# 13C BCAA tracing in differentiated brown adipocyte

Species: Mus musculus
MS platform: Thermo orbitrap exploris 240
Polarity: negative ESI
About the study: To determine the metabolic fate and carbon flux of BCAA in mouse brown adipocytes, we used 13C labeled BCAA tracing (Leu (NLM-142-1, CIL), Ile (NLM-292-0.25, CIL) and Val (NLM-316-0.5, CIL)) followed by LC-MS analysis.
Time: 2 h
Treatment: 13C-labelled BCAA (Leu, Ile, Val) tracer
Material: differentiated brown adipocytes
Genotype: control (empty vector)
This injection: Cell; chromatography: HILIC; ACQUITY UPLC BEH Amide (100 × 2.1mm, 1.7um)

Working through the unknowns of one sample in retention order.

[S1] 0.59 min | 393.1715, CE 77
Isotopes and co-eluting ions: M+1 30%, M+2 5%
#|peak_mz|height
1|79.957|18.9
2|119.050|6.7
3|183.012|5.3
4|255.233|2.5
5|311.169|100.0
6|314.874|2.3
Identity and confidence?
Ion C19H30NaO5S-, likely [M-H+HCOONa]- of C18H30O3S; structure open. This ion alone may not settle the call. Estimated probability 0.74.
Peaks:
119.050 C8H7O-
183.012 C8H7O3S-
311.169 C17H27O3S- (C2H3NaO2 lost)

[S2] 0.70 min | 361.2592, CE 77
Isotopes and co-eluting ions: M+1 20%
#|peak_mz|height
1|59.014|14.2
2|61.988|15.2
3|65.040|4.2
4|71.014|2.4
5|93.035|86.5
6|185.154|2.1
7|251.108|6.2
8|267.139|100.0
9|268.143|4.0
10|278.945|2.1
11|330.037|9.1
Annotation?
Low-mass fragments fit 93.035 C6H5O-, 59.014 C2H3O2-. Commonly read as 93.035 (phenolate), though other structures fit.

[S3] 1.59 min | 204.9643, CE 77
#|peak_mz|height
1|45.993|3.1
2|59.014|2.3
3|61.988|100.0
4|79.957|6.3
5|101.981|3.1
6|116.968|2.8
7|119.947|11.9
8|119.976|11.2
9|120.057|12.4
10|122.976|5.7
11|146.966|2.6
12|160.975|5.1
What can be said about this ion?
Reads as inorganic or metal-containing ion. Estimated probability 0.80. The spectrum may be mixed.
